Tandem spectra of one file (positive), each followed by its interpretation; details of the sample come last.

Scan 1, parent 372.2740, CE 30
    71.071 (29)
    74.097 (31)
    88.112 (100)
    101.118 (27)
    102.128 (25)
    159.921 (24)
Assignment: Ion formula probably C20H38NO5+. (p = 0.85) The spectrum may be mixed. tR 1703 s.

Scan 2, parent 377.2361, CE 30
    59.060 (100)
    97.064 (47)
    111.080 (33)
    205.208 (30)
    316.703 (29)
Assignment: Ion formula probably C18H34NO7+. The selected precursor is its M+1 isotope peak. The spectrum may be mixed. tR 1703 s.

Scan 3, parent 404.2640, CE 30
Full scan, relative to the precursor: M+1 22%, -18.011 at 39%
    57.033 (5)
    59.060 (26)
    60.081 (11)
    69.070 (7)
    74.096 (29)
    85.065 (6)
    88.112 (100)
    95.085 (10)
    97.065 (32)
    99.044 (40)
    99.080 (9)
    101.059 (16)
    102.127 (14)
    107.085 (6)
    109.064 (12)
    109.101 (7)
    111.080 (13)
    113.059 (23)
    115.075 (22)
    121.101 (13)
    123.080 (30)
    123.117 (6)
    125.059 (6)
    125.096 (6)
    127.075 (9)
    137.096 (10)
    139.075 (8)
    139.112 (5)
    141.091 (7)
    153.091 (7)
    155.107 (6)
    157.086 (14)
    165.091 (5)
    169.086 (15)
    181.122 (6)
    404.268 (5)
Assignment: Ion formula probably C20H38NO7+. A better scan would help confirm this. (p = 0.85). tR 1704 s.
Annotated peaks: 404.268 = precursor; 181.122 = C11H17O2+; 169.086 = C9H13O3+; 165.091 = C10H13O2+; 157.086 = C8H13O3+; 155.107 = C9H15O2+; 153.091 = C9H13O2+; 141.091 = C8H13O2+; 139.112 = C9H15O+; 139.075 = C8H11O2+; 137.096 = C9H13O+; 127.075 = C7H11O2+; 125.096 = C8H13O+; 125.059 = C7H9O2+; 123.117 = C9H15+; 123.080 = C8H11O+; 121.101 = C9H13+; 115.075 = C6H11O2+; 113.059 = C6H9O2+; 111.080 = C7H11O+; 109.101 = C8H13+; 109.064 = C7H9O+; 107.085 = C8H11+; 102.127 = C6H16N+; 101.059 = C5H9O2+; 99.080 = C6H11O+; 99.044 = C5H7O2+; 97.065 = C6H9O+; 95.085 = C7H11+; 88.112 = C5H14N+; 85.065 = C5H9O+; 74.096 = C4H12N+; 69.070 = C5H9+; 60.081 = C3H10N+; 57.033 = C3H5O+

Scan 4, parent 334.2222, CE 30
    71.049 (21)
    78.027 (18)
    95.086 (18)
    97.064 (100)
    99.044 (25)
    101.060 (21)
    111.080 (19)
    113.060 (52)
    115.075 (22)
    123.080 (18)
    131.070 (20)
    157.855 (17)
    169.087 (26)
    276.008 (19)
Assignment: Ion C16H32NO6+, likely [M+NH4]+ of C16H28O6; structure open. (p = 0.74) The spectrum may be mixed. tR 1704 s.
Annotated peaks: 131.070 = C6H11O3+; 123.080 = C8H11O+; 115.075 = C6H11O2+; 113.060 = C6H9O2+; 111.080 = C7H11O+; 101.060 = C5H9O2+; 99.044 = C5H7O2+; 97.064 = C6H9O+; 95.086 = C7H11+; 71.049 = C4H7O+

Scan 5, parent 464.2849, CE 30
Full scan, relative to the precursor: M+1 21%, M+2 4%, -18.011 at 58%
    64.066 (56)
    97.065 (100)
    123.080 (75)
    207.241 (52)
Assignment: Ion C22H42NO9+, likely [M+NH4]+ of C22H38O9; structure open. A better scan would help confirm this. (p = 0.70). tR 1704 s.
Annotated peaks: 123.080 = C8H11O+; 97.065 = C6H9O+

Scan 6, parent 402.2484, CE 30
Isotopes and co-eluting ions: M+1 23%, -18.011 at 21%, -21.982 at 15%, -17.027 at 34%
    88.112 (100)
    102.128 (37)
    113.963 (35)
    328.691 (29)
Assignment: Ion formula probably C20H36NO7+. A better scan would help confirm this. (p = 0.74). tR 1704 s.
Annotated peaks: 102.128 = C6H16N+; 88.112 = C5H14N+

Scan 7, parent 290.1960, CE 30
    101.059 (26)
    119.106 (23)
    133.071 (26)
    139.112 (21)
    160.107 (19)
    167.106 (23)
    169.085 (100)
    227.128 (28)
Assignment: Ion formula probably C14H28NO5+. A better scan would help confirm this. Much of the strong signal is not assigned to this ion. The spectrum may be mixed. tR 1704 s.

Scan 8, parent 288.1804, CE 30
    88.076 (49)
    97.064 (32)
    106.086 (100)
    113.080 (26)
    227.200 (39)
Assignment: Ion formula probably C14H26NO5+. (p = 0.75) The spectrum may be mixed. tR 1704 s.
Annotated peaks: 106.086 = C4H12NO2+; 97.064 = C6H9O+; 88.076 = C4H10NO+

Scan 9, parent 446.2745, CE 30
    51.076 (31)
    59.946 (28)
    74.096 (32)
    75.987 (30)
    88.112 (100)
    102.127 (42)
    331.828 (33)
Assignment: Ion formula probably C22H40NO8+. A better scan would help confirm this. (p = 0.83) The spectrum may be mixed. tR 1704 s.
Annotated peaks: 102.127 = C6H16N+; 88.112 = C5H14N+; 74.096 = C4H12N+

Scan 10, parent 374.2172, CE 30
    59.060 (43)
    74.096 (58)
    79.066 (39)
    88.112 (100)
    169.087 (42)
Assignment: Ion formula probably C18H32NO7+. A better scan would help confirm this. (p = 0.84) The spectrum may be mixed. tR 1704 s.
Annotated peaks: 88.112 = C5H14N+; 74.096 = C4H12N+

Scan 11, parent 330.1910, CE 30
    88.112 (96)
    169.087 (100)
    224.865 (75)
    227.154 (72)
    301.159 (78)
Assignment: Ion formula probably C16H28NO6+. A better scan would help confirm this. The spectrum may be mixed. tR 1704 s.

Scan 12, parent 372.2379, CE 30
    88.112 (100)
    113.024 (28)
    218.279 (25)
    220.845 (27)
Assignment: Ion formula probably C19H34NO6+. (p = 0.71) The spectrum may be mixed. tR 1704 s.
Annotated peaks: 113.024 = C5H5O3+; 88.112 = C5H14N+

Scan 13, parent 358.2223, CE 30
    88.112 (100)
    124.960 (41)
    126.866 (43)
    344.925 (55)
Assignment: Ion formula probably C18H32NO6+. Much of the strong signal is not assigned to this ion. The spectrum may be mixed. tR 1704 s.

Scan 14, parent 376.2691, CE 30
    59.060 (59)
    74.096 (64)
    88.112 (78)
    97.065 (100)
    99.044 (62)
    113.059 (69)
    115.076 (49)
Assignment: Ion formula probably C19H38NO6+. A better scan would help confirm this. (p = 0.72) The spectrum may be mixed. tR 1705 s.
Annotated peaks: 113.059 = C6H9O2+; 99.044 = C5H7O2+; 97.065 = C6H9O+; 88.112 = C5H14N+; 74.096 = C4H12N+

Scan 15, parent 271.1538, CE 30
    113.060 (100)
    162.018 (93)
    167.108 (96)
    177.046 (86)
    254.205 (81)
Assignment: Ion formula probably C14H23O5+. A better scan would help confirm this. Much of the strong signal is not assigned to this ion. The spectrum may be mixed. tR 1705 s.

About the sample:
Sample origin: Caenorhabditis elegans
Acquired on: Thermo Orbitrap ID-X Tribrid
Study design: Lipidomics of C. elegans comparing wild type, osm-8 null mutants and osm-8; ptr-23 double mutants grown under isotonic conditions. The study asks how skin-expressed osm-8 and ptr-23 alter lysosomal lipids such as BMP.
Material: whole worms (day 1 adults)
Genotype: wild type
Time: day 1 adult
Method: positive mode lipidomics, C18
Medium: NGM plates with OP50, 51 mM NaCl
Data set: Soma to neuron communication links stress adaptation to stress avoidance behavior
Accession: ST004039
